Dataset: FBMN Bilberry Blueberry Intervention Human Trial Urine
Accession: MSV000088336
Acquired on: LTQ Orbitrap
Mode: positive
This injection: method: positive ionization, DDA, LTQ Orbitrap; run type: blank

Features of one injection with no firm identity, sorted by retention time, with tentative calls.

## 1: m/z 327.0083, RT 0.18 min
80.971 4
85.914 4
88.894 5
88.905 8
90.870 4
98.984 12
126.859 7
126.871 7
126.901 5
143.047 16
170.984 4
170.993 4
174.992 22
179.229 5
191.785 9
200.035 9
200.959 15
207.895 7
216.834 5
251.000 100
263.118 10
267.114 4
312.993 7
The ion is C9H19Cl3O4P+.

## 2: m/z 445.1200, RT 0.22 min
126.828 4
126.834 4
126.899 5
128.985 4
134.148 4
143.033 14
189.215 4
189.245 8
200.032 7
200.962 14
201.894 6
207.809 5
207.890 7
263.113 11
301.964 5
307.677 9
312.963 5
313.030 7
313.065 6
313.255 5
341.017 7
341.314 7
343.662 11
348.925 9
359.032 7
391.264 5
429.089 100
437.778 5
Likely siloxane background ion. This scan alone may not settle the call.

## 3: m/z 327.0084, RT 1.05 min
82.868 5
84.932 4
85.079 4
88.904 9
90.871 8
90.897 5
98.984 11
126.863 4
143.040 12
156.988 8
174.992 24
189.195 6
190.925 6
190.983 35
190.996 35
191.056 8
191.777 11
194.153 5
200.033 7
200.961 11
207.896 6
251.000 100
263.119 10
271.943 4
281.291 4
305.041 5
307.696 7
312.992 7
The ion is C9H19Cl3O4P+.

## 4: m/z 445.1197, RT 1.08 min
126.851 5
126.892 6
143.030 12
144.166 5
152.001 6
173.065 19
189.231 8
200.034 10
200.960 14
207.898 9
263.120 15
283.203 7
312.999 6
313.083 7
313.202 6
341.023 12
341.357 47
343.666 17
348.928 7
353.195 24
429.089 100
Likely siloxane background ion. This scan alone may not settle the call.

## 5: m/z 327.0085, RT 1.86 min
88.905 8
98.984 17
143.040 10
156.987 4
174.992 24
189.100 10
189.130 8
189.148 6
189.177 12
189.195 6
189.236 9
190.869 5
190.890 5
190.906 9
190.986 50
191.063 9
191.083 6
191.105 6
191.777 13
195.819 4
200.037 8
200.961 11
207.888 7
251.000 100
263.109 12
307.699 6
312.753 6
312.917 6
Tentative composition C9H19Cl3O4P+.

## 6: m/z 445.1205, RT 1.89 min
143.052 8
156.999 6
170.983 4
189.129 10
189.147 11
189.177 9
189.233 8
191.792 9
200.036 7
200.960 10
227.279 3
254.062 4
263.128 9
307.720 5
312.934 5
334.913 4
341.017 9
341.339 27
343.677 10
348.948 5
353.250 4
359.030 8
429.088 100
Likely siloxane background ion. This scan alone may not settle the call.

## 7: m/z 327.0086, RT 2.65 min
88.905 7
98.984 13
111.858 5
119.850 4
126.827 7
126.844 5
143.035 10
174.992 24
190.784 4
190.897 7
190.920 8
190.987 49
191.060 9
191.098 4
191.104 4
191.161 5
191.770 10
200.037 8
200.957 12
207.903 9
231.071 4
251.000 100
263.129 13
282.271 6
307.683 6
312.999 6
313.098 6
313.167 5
Tentative composition C9H19Cl3O4P+.

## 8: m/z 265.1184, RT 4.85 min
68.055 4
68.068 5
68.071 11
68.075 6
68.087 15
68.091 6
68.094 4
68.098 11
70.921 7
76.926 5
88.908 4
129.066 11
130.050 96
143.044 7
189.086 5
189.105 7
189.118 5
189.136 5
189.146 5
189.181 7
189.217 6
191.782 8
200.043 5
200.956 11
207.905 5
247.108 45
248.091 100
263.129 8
Ion C13H17N2O4+, likely [M+H]+ of C13H16N2O4; structure open. This scan alone may not settle the call.
Peak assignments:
- 129.066 C5H9N2O2+
- 130.050 C5H8NO3+
- 189.086 C7H13N2O4+ (C6H4 lost)
- 247.108 C13H15N2O3+ (H2O lost)
- 248.091 C13H14NO4+ (NH3 lost)

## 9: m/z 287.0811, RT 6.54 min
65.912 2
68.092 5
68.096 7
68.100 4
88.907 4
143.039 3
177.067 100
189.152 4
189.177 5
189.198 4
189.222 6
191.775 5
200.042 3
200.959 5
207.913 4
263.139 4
Tentative composition C9H21O6P2+. This scan alone may not settle the call.
Peak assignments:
- 177.067 C7H14O3P+
Ranked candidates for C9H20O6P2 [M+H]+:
- CCC1(COP(C)(=O)OC)COP(C)(=O)OC1 0.30
- other 0.70

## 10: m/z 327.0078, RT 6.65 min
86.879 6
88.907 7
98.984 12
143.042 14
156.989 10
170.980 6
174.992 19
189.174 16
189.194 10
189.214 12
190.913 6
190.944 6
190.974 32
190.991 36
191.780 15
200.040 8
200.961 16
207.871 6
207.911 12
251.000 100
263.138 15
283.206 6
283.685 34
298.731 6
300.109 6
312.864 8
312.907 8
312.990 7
Ion C9H19Cl3O4P+, likely [M+H]+ of C9H18Cl3O4P; structure open. Some main peaks are unassigned, so the spectrum may be mixed.

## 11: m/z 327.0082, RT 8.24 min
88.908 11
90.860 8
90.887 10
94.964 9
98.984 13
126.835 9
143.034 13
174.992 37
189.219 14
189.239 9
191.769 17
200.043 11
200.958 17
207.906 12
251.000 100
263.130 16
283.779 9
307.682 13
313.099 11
The ion is C9H19Cl3O4P+.

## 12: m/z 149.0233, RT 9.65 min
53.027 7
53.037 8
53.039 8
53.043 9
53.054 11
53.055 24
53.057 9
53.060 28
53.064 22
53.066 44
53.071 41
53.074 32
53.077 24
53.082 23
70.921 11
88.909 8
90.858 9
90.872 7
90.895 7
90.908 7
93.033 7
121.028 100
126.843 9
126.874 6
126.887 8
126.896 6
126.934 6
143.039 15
Tentative composition C8H5O3+. Some main peaks are unassigned, so the spectrum may be mixed.

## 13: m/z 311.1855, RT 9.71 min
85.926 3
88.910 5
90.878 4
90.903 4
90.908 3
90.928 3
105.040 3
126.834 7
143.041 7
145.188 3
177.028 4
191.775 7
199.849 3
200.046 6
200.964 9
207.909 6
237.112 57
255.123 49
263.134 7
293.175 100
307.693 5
Ion C17H27O5+, likely [M+H]+ of C17H26O5; structure open. This scan alone may not settle the call.
Peak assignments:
- 237.112 C13H17O4+ (C4H10O lost)
- 255.123 C13H19O5+ (C4H8 lost)
- 293.175 C17H25O4+ (H2O lost)

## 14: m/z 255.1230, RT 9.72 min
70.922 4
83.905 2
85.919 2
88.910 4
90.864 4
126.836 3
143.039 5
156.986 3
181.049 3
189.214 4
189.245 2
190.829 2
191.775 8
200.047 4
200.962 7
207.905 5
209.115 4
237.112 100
Tentative composition C13H19O5+. May be an in-source fragment.
Peak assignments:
- 237.112 C13H17O4+ (H2O lost)

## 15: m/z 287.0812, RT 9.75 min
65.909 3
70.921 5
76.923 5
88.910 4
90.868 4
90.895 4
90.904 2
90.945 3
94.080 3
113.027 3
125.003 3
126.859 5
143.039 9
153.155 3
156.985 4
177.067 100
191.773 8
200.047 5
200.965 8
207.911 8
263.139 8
Tentative composition C9H21O6P2+. This scan alone may not settle the call.
Peak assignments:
- 177.067 C7H14O3P+
Ranked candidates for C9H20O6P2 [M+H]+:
- CCC1(COP(C)(=O)OC)COP(C)(=O)OC1 0.24
- other 0.76

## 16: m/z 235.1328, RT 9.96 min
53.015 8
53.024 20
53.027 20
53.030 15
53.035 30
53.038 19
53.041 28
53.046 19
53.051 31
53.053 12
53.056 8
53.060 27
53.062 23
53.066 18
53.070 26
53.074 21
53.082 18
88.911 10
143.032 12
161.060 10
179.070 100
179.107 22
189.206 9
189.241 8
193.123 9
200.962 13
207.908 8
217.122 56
Ion C14H19O3+, likely [M+H]+ of C14H18O3; structure open. Some main peaks are unassigned, so the spectrum may be mixed.

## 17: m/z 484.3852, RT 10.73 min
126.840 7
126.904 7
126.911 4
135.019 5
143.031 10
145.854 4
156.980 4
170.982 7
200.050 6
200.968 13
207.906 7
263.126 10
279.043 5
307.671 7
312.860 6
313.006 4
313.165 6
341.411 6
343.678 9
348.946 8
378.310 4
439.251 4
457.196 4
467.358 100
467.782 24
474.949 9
Neutral losses: NH3 to 467.358.

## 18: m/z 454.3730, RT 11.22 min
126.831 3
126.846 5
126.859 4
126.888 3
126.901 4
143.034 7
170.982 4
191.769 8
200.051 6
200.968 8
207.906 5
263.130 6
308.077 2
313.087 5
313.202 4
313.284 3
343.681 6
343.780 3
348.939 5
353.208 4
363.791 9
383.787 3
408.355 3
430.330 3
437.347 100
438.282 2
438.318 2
Neutral losses: NH3 to 437.347.
